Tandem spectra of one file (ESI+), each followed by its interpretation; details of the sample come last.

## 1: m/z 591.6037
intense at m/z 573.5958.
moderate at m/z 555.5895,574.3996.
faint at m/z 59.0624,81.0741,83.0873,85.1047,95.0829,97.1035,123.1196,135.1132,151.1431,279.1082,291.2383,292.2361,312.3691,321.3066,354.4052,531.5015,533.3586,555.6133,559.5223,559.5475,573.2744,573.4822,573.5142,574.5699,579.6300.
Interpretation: Losses from the precursor: H2O to 573.5958. Ranked ion formulas (unconfirmed): C40H79O2+ (score 0.84, explains 33%). The first would be C40H78O2 as [M+H]+. Assuming C40H79O2+: main product ions: 573.5958 C40H77O+, 555.5895 C40H75+. Eluted at 9.1 min.

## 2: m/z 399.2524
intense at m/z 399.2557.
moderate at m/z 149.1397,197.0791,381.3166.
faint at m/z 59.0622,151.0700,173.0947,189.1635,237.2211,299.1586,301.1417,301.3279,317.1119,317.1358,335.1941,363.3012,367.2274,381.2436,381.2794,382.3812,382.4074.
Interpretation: Losses from the precursor: H2O to 381.2436, CH4O to 367.2274. Low-mass fragments fit 149.1397 C5H17N4O+. Eluted at 9.5 min.

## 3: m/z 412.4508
intense at m/z 412.4517 [precursor].
moderate at m/z 284.3310 [C19H42N+],300.3256 [C19H42NO+].
faint at m/z 59.0517,71.0873,282.3149 [C19H40N+],283.3226,324.3627 [C22H46N+ (C5H12O lost)],338.3783 [C23H48N+ (C4H10O lost)],342.3691,354.4090 [C24H52N+ (C3H6O lost)],356.3879.
Interpretation: Likely formula C27H58NO ([M]+, ion C27H58NO+). Class: Organonitrogen compounds. Confidence 0.89. Eluted at 9.2 min.

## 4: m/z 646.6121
intense at m/z 646.6124 [precursor].
moderate at m/z 264.2682 [C18H34N+],628.5991 [C42H78NO2+ (H2O lost)].
faint at m/z 250.2554,252.2630,262.2521 [C18H32N+],282.2737,368.4341,380.3944,382.3611,494.5841,495.5513,588.5974,616.5969 [C41H78NO2+ (CH2O lost)],628.6779,629.6290,629.6620,644.5410.
Interpretation: Likely formula C42H79NO3 ([M+H]+, ion C42H80NO3+). Class: Sphingolipids. A better scan would help confirm this. Confidence 0.93. Eluted at 9.8 min.

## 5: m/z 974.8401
intense at m/z 974.8381 [precursor].
moderate at m/z 873.7206 [C54H97O8+].
faint at m/z 184.0720,264.2655,504.3433,530.5143,530.5337,548.5277,548.5483,578.2776,707.5210,791.6636,791.6992,872.7079,886.7292,887.7357 [C55H99O8+ (C5H13N lost)],892.6744,892.7010,901.7482 [C56H101O8+ (C4H11N lost)],915.6862,922.7263,923.7087,938.6880,957.5699.
Interpretation: A weak lead: HexCer 54:3;O3, C60H113NO9, [M+H-H2O]+. Another ion of the same compound would help confirm this. Confidence 0.51. Eluted at 9.4 min.

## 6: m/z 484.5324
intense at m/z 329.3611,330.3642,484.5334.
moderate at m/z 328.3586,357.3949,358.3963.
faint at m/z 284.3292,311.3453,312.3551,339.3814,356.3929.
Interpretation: Ion formula probably C32H68NO+. The selected precursor is its M+2 isotope peak. Eluted at 10.4 min.

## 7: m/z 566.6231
intense at m/z 300.3255 [C19H42NO+],328.3565 [C21H46NO+].
moderate at m/z 282.3158 [C19H40N+],286.3091 [C18H40NO+],312.3636 [C21H46N+].
faint at m/z 310.3437 [C21H44N+],338.3780 [C23H48N+],436.4816.
Interpretation: Ion formula probably C38H80NO+. Confidence 0.80. Eluted at 10.9 min.

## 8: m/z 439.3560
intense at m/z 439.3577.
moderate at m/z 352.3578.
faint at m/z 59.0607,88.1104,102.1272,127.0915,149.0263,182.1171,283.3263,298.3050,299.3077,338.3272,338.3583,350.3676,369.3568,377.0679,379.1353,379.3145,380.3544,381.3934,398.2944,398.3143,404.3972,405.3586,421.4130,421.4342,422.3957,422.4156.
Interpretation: The ion is C28H48NaO2+. Another ion of the same compound would help confirm this. Eluted at 5.0 min.

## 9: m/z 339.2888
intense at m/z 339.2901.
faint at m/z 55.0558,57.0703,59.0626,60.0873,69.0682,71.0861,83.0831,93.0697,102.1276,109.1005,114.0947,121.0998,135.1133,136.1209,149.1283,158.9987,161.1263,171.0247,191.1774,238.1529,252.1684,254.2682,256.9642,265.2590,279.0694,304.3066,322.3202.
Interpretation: Low-mass fragments fit 102.1276 C6H16N+, 93.0697 C7H9+, 71.0861 C5H11+, 57.0703 C4H9+. Eluted at 5.6 min.

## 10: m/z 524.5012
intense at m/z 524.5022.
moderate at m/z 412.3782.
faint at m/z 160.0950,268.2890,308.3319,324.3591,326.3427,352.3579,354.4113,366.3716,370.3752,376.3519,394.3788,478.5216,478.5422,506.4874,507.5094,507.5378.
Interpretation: Losses from the precursor: H2O to 506.4874. Ranked ion formulas (unconfirmed): C33H66NO3+ (score 0.92, explains 52%). The first would be C33H65NO3 as [M+H]+. Assuming C33H66NO3+: main product ions: 412.3782 C25H50NO3+, 366.3716 C24H48NO+, 354.4113 C24H52N+, 352.3579 C23H46NO+, 308.3319 C21H42N+. Eluted at 8.5 min.

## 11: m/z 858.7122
intense at m/z 858.7101 [precursor].
moderate at m/z 673.6140,800.6543 [C46H90NO9+ (C2H6N2 lost)].
faint at m/z 59.0627,184.0726,264.2679 [C18H34N+],602.5834,620.5899,717.6326,767.6693 [C47H91O7+ (CH5N3O2 lost)],782.6498 [C46H88NO8+ (C2H8N2O lost)],813.6862 [C47H93N2O8+ (CH3NO lost)].
Interpretation: Ion formula probably C48H96N3O9+. Another ion of the same compound would help confirm this. Confidence 0.77. Eluted at 7.8 min.

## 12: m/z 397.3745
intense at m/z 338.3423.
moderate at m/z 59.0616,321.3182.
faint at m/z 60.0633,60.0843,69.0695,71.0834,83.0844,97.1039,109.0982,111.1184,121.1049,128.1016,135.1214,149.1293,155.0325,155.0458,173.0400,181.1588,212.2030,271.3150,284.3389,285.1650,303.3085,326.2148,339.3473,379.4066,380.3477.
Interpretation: Low-mass fragments fit 59.0616 C2H7N2+. Ranked ion formulas (unconfirmed): C20H45N8+ (score 0.22, explains 49%). Eluted at 4.5 min.

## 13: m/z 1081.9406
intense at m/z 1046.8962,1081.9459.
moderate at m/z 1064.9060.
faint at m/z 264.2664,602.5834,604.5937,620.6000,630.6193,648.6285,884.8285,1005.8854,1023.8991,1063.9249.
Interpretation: Losses from the precursor: NH3 to 1064.9060, H2O + NH3 to 1046.8962. Eluted at 9.8 min.

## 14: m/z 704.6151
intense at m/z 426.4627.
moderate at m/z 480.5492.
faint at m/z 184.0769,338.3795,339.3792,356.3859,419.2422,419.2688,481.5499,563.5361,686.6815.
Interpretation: Ranked ion formulas (unconfirmed): C44H82NO5+ (score 0.39, explains 75%). Eluted at 9.5 min.

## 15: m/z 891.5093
intense at m/z 891.5172 [precursor].
moderate at m/z 505.2333,507.2507.
faint at m/z 385.2755 [C25H37O3+],387.2899 [C25H39O3+],407.2530,409.2649,427.2849,501.4370,873.4933,874.5481,888.6342.
Interpretation: Ion formula probably C50H77NaO10P+. Eluted at 4.9 min.

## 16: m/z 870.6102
intense at m/z 790.6588 [C48H88NO7+ (SO3 lost)].
moderate at m/z 389.3027 [C25H41O3+],812.5955,870.6096 [precursor].
faint at m/z 184.0740 [C12H10NO+],185.0754,250.2489,262.2570,264.2675 [C18H34N+],282.2683,340.3971,530.3260,593.5219,610.5916,610.6160,628.5968,681.5874 [C42H81O4S+],685.5994,685.6277,783.5240,783.5823,785.5580,785.6033,791.5451,807.6710.
Interpretation: A weak lead: SHexCer 42:3;O2, C48H89NO11S, [M+H-H2O]+. Another ion of the same compound would help confirm this. Confidence 0.52. Eluted at 6.4 min.

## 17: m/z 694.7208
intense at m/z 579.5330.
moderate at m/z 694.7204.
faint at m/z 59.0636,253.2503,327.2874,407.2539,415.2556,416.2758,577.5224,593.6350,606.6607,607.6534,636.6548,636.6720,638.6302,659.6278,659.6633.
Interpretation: Likely inorganic or metal-containing ion. Confidence 0.80. Eluted at 9.4 min.

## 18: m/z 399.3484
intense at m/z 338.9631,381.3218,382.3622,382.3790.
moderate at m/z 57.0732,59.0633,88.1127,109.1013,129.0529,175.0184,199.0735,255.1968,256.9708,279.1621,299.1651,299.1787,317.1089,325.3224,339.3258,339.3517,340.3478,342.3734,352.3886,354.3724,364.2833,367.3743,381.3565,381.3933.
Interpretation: Ion formula probably C24H47O4+. A better scan would help confirm this. Eluted at 5.0 min.

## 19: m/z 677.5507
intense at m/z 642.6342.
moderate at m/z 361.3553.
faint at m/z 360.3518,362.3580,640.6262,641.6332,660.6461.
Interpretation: Likely inorganic or metal-containing ion. Confidence 0.80. Eluted at 9.3 min.

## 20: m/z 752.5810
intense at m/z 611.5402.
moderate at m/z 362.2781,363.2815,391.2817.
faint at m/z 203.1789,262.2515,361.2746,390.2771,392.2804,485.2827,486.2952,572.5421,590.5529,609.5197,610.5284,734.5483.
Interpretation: Ranked ion formulas (unconfirmed): C40H83NO9P+ (score 0.35, explains 100%). Eluted at 6.8 min.

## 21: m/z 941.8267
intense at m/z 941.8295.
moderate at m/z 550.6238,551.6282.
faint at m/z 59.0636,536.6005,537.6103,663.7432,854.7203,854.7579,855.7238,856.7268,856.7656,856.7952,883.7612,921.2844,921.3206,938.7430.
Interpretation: Ion formula probably C59H109N2O6+. Another ion of the same compound would help confirm this. Eluted at 10.5 min.

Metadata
Organism: Mus musculus
Strain: C57BL/6
Time: 24 weeks of age
Material: dorsal root ganglia
Treatment: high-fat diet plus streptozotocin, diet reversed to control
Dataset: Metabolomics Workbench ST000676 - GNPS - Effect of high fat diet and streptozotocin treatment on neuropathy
